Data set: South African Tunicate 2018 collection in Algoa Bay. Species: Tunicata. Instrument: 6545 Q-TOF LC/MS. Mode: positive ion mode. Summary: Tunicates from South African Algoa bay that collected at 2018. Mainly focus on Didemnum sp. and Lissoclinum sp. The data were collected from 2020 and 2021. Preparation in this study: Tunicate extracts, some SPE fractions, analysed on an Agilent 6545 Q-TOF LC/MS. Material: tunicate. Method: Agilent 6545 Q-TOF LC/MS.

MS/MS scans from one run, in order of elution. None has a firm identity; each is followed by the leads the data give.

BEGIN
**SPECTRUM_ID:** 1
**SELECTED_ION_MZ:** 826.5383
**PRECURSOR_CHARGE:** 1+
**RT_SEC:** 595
86.0967 <54> = C5H12N+
91.0547 <5> = C7H7+
146.9815 <100> = C2H5NaO4P+
184.0729 <54>
185.0760 <5>
513.2328 <4>
621.4864 <10>
622.4903 <6> = C35H70NNaO4P+
643.4697 <95>
644.4731 <55>
645.4776 <16>
767.4597 <16> = C43H69NaO8P+ (loss of C3H9N)
768.4644 <16>
END
Likely formula C46H78NO8P ([M+Na]+, ion C46H78NNaO8P+). This scan alone may not settle the call.

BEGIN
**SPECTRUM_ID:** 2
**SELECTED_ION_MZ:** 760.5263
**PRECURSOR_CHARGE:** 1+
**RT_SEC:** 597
56.0482 <8>
57.0329 <8> = C3H5O+
57.0695 <8> = C4H9+
71.0858 <11> = C5H11+
83.0843 <5>
86.0955 <18> = C5H12N+
104.1076 <2> = C5H14NO+
111.1160 <2> = C8H15+
146.9821 <8> = C2H5NaO4P+
169.0990 <6>
170.0558 <6>
184.0724 <17>
186.0747 <4>
255.2092 <4>
281.0471 <2>
370.1180 <4>
570.5157 <2>
577.4589 <11>
621.4871 <7>
701.4531 <39> = C39H67NaO7P+ (loss of C3H9N)
701.5836 <2>
702.4559 <12>
703.4633 <9> = C39H69NaO7P+ (loss of C3H7N)
705.4258 <2>
705.4728 <2>
714.4628 <2>
743.4598 <2>
760.5262 <100> = C42H76NNaO7P+ (precursor)
END
Likely the lipid PC O-34:5 (C42H76NO7P, [M+Na]+).

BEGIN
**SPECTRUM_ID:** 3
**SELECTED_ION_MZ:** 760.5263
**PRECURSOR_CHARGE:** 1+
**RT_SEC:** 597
56.0498 <5> = C3H6N+
57.0334 <25> = C3H5O+
57.0692 <35> = C4H9+
58.0720 <5>
67.0538 <8> = C5H7+
69.0700 <15> = C5H9+
71.0852 <19> = C5H11+
72.0888 <6>
83.0861 <10> = C6H11+
85.1005 <23> = C6H13+
86.0962 <89> = C5H12N+
104.1056 <8>
137.1306 <5>
146.9816 <100> = C2H5NaO4P+
159.1154 <11>
184.0737 <51>
199.1452 <5>
362.3437 <7>
477.2558 <5>
479.2133 <7>
498.1609 <5>
555.4788 <12> = C37H63O3+
556.4773 <8>
577.4622 <31> = C39H61O3+
578.4907 <17>
701.4541 <29> = C39H67NaO7P+ (loss of C3H9N)
702.4592 <7>
703.4606 <9>
END
Likely formula C42H76NO7P ([M+Na]+, ion C42H76NNaO7P+).

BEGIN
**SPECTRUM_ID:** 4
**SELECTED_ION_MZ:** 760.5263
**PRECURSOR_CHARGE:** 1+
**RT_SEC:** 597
55.0548 <9> = C4H7+
56.0491 <5> = C3H6N+
57.0333 <29> = C3H5O+
57.0697 <100> = C4H9+
60.0816 <9> = C3H10N+
69.0707 <7> = C5H9+
71.0853 <29> = C5H11+
85.1006 <15> = C6H13+
86.0962 <73> = C5H12N+
91.0539 <7> = C7H7+
93.0710 <5>
104.1050 <9>
107.0834 <15>
109.0989 <4>
117.0685 <11>
119.0845 <10> = C9H11+
121.1002 <9> = C9H13+
124.9995 <19>
146.9805 <33>
166.0668 <4>
172.1181 <6>
176.9899 <10>
184.0722 <44>
185.0775 <9>
311.2590 <8> = C19H35O3+
602.5110 <5>
END
Likely formula C42H76NO7P ([M+Na]+, ion C42H76NNaO7P+).

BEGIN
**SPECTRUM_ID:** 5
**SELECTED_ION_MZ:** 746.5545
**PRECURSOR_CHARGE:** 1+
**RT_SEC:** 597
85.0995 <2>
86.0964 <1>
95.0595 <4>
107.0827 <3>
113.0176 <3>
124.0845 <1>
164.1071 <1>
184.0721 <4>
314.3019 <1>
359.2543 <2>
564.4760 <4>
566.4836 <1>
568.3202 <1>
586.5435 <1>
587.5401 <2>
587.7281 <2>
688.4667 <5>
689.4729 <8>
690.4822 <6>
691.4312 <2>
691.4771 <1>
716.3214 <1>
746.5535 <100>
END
Low-mass fragments fit 164.1071 C10H14NO+, 95.0595 C5H7N2+, 86.0964 C5H12N+.

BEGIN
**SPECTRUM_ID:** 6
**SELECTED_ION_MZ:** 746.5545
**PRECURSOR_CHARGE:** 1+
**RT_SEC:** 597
69.0695 <4> = C5H9+
71.0715 <6>
81.0679 <4>
84.0182 <9>
86.0965 <14> = C5H12N+
87.0971 <4>
93.0701 <4> = C7H9+
109.1003 <4> = C8H13+
112.0480 <6>
117.0705 <4> = C9H9+
121.1024 <4>
142.1229 <5> = C8H16NO+
146.9815 <29>
175.1452 <5>
184.0766 <9>
185.0432 <4>
241.1953 <4> = C18H25+
243.1384 <6> = C16H19O2+
333.2980 <4> = C19H41O4+
544.5021 <4> = C40H64+•
564.4761 <35> = C36H63NNaO2+
565.4793 <16>
566.4420 <5> = C33H60NO6+
566.4913 <27> = C36H65NNaO2+
567.4944 <18> = C33H68NaO5+
585.5013 <4>
689.4675 <5>
746.5532 <100> = C42H77NNaO8+ (precursor)
END
Likely the lipid HexCer 36:3;O2 (C42H77NO8, [M+Na]+). This scan alone may not settle the call.

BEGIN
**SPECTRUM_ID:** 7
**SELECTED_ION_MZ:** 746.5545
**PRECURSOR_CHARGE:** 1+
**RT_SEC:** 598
60.0812 <15> = C3H10N+
71.0740 <28>
71.0849 <16> = C5H11+
73.0268 <23>
79.0551 <36> = C6H7+
81.0696 <47> = C6H9+
85.0278 <31> = C4H5O2+
86.0960 <100> = C5H12N+
87.1015 <36>
93.0688 <32>
97.0996 <13>
112.0110 <39>
113.0190 <36>
117.0719 <13>
121.0989 <22>
125.0000 <12>
141.0146 <16>
144.1020 <19> = C7H14NO2+
146.9826 <57>
180.9636 <12>
185.0410 <62> = C6H10NaO5+
203.0525 <31> = C6H12NaO6+
286.2491 <14> = C18H33NNa+
293.7476 <16>
305.1547 <17> = C21H21O2+
318.2761 <25> = C19H37NNaO+
565.1044 <14>
746.5505 <17> = C42H77NNaO8+ (precursor)
END
Likely the lipid HexCer 36:3;O2 (C42H77NO8, [M+Na]+). This scan alone may not settle the call.

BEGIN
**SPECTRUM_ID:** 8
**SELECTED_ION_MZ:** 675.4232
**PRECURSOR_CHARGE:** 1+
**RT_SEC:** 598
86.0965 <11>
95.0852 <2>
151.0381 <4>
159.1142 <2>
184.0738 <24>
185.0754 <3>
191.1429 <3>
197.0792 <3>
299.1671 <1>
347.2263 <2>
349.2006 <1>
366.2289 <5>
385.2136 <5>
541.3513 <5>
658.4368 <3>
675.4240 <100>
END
Low-mass fragments fit 95.0852 C7H11+, 86.0965 C5H12N+.

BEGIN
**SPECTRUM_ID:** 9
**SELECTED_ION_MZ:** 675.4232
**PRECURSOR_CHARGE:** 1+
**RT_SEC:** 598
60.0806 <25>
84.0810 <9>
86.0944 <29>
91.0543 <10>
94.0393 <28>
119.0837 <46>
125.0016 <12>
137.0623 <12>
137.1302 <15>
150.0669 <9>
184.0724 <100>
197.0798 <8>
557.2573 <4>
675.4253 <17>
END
Low-mass fragments fit 94.0393 C4H4N3+, 91.0543 C7H7+, 84.0810 C5H10N+, 60.0806 C3H10N+.

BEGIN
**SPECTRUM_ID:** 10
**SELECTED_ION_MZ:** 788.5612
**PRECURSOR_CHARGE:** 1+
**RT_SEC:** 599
91.0530 <3>
97.0976 <2>
146.9809 <1>
170.0556 <2>
184.0721 <23>
255.2080 <1>
605.4493 <2>
606.4550 <4>
617.3323 <1>
621.4916 <4> = C44H63NO+•
622.4910 <1>
647.5023 <4>
648.5209 <3>
697.4949 <1> = C43H70O5P+ (loss of C3H9NO2)
728.5289 <1>
729.4501 <7>
730.4512 <4>
731.4539 <1>
731.5339 <1> = C44H76O6P+ (loss of C2H3NO)
732.3607 <2>
744.5758 <1>
747.4870 <2>
770.5477 <3> = C46H77NO6P+ (loss of H2O)
773.4967 <1>
783.4697 <3>
788.5635 <100> = C46H79NO7P+ (precursor)
END
Likely the lipid PC O-38:8 (C46H78NO7P, [M+H]+). This scan alone may not settle the call.

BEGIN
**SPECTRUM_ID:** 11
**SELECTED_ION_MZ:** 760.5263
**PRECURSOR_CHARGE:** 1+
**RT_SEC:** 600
57.0334 <24> = C3H5O+
57.0704 <28> = C4H9+
71.0850 <30> = C5H11+
81.0720 <10>
83.0860 <6> = C6H11+
84.0867 <5>
85.1010 <20> = C6H13+
86.0973 <45> = C5H12N+
91.0537 <8> = C7H7+
104.1081 <19>
119.0853 <8> = C9H11+
125.1318 <6> = C9H17+
126.0199 <5>
133.1001 <13> = C10H13+
143.0860 <8> = C11H11+
146.9802 <52>
184.0734 <100>
449.2444 <5>
480.3669 <5>
498.3847 <8>
555.4696 <6>
556.4810 <11> = C31H68NNaO3P+
557.4853 <5>
577.4625 <11> = C39H61O3+
578.4885 <5>
579.4889 <8>
701.4560 <8>
702.4513 <20>
END
Composition C42H76NNaO7P+; not identified further. This scan alone may not settle the call.

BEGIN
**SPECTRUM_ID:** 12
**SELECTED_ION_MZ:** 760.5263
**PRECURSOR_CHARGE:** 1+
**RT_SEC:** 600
56.0497 <11> = C3H6N+
57.0333 <25> = C3H5O+
57.0702 <49> = C4H9+
60.0804 <17> = C3H10N+
69.0695 <23> = C5H9+
71.0856 <35> = C5H11+
72.0901 <7>
79.0525 <11>
83.0856 <6> = C6H11+
84.0804 <10> = C5H10N+
85.1009 <41> = C6H13+
86.0966 <80> = C5H12N+
87.1020 <11>
91.0542 <10> = C7H7+
93.0692 <18> = C7H9+
97.1007 <9> = C7H13+
99.1160 <8> = C7H15+
104.1060 <17> = C5H14NO+
105.1101 <6>
113.0204 <6> = C3H6NaO3+
137.1334 <9>
146.9811 <18> = C2H5NaO4P+
184.0724 <100>
187.1465 <11>
236.1496 <12>
237.1585 <8>
498.3792 <7>
640.3617 <8>
END
Composition C42H76NNaO7P+; not identified further. This scan alone may not settle the call.

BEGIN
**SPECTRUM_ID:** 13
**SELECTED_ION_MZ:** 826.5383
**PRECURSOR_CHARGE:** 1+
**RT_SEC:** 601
56.0494 <12> = C3H6N+
83.0857 <5> = C6H11+
86.0968 <100> = C5H12N+
93.0691 <8> = C7H9+
107.0847 <4> = C8H11+
119.0842 <4>
120.0874 <4>
124.9995 <5>
131.0867 <8>
135.1176 <7> = C10H15+
146.1046 <6>
146.9820 <97> = C2H5NaO4P+
147.9832 <7>
171.1189 <4>
184.0727 <67>
185.0787 <5>
293.2488 <4> = C19H33O2+
621.4848 <12>
643.4693 <98>
644.4714 <69>
645.4753 <19>
646.4900 <5>
767.4604 <18> = C43H69NaO8P+ (loss of C3H9N)
768.4648 <15>
769.4675 <4>
826.5309 <6> = C46H78NNaO8P+ (precursor)
END
Likely formula C46H78NO8P ([M+Na]+, ion C46H78NNaO8P+).

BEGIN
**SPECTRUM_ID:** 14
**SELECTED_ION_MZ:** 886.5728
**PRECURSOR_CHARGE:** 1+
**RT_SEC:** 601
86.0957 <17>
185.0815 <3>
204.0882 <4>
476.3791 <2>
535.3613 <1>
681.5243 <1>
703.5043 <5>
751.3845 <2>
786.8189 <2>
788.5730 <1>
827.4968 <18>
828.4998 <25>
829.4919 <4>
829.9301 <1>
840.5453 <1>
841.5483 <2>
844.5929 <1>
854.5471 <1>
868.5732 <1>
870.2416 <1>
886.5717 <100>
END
Losses from the precursor: C3H9N to 827.4968. Low-mass fragments fit 86.0957 C5H12N+. Commonly read as 86.0957 (leucine or isoleucine immonium), though other structures fit.

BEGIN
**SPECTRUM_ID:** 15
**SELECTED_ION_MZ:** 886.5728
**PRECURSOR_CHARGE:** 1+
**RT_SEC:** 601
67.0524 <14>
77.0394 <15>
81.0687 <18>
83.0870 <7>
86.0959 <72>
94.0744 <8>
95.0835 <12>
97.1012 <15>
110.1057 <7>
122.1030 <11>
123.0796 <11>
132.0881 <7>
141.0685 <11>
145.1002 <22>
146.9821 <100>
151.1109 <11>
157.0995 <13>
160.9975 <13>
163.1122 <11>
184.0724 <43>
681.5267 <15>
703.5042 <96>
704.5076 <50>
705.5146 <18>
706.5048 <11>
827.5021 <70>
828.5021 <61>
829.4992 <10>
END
Losses from the precursor: C3H9N to 827.5021. Low-mass fragments fit 163.1122 C11H15O+, 145.1002 C11H13+, 97.1012 C7H13+, 86.0959 C5H12N+, 77.0394 C6H5+.

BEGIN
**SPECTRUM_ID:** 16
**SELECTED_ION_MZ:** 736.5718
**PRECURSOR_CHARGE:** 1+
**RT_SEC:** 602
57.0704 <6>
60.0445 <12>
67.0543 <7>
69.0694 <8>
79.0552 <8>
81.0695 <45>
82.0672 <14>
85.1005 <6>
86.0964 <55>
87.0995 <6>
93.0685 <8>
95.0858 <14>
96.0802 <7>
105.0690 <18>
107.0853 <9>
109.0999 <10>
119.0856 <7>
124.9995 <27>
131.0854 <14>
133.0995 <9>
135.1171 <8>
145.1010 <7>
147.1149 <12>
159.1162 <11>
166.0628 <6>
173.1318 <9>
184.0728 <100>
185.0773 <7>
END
Low-mass fragments fit 173.1318 C13H17+, 159.1162 C12H15+, 145.1010 C11H13+, 135.1171 C10H15+, 131.0854 C10H11+, 119.0856 C9H11+, 107.0853 C8H11+, 105.0690 C8H9+, 96.0802 C6H10N+, 95.0858 C7H11+, 86.0964 C5H12N+, 85.1005 C6H13+, 81.0695 C6H9+, 69.0694 C5H9+, 67.0543 C5H7+, 60.0445 C2H6NO+, 57.0704 C4H9+.

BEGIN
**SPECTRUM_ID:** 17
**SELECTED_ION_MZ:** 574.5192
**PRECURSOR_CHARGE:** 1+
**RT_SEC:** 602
60.0441 <100> = C2H6NO+
69.0701 <13> = C5H9+
81.0700 <23> = C6H9+
105.0709 <14>
120.0441 <16> = C7H6NO+
131.0840 <25>
135.1157 <12>
145.0983 <43>
148.1214 <18>
151.1105 <13>
159.1161 <20> = C12H15+
161.1313 <33>
175.1123 <16> = C12H15O+
175.1481 <16> = C13H19+
245.2241 <15>
257.2264 <78> = C19H29+
258.2286 <35>
274.2534 <48> = C19H32N+
275.2369 <60> = C19H31O+
275.2582 <53> = C16H35O3+
276.2399 <43>
282.2739 <13>
292.2628 <16> = C19H34NO+
300.2918 <48>
302.2848 <15> = C21H36N+
303.2654 <14>
556.5090 <18> = C37H66NO2+ (loss of H2O)
574.5203 <55> = C37H68NO3+ (precursor)
END
Tentative composition C37H68NO3+.

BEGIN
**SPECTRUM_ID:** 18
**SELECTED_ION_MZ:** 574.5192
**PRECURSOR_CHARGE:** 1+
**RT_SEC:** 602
55.0544 <21> = C4H7+
60.0442 <46> = C2H6NO+
67.0550 <22> = C5H7+
69.0683 <37>
70.0663 <17>
71.0837 <22>
81.0689 <100> = C6H9+
82.0739 <18>
83.0846 <39> = C6H11+
91.0542 <82> = C7H7+
93.0696 <76> = C7H9+
94.0643 <69> = C6H8N+
95.0851 <63> = C7H11+
97.1000 <49>
105.0693 <63> = C8H9+
109.1002 <26> = C8H13+
110.1057 <24>
113.0771 <18>
131.0831 <27>
137.0658 <25>
141.1264 <16> = C9H17O+
145.1004 <23> = C11H13+
147.1183 <17>
159.1177 <60> = C12H15+
231.2091 <22>
257.2245 <30>
274.2511 <19>
285.2596 <20>
END
Composition C37H68NO3+; not identified further. This scan alone may not settle the call.

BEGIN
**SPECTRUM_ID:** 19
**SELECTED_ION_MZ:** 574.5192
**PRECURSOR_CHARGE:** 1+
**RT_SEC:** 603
55.0545 <32> = C4H7+
56.0501 <57> = C3H6N+
57.0695 <32> = C4H9+
65.0380 <23> = C5H5+
67.0544 <36> = C5H7+
69.0701 <42> = C5H9+
79.0551 <22> = C6H7+
81.0696 <100> = C6H9+
82.0733 <24>
83.0843 <19>
91.0547 <52> = C7H7+
93.0708 <30> = C7H9+
95.0839 <32>
104.0619 <15> = C8H8+•
105.0703 <31> = C8H9+
106.0635 <17>
107.0850 <58> = C8H11+
110.1026 <15>
116.0568 <17>
117.0701 <43> = C9H9+
118.0737 <22>
142.9367 <15>
144.0936 <28> = C11H12+•
145.1019 <97> = C11H13+
147.0794 <20> = C10H11O+
157.1021 <15>
159.1153 <28>
160.1177 <28>
END
Composition C37H68NO3+; not identified further. This scan alone may not settle the call.
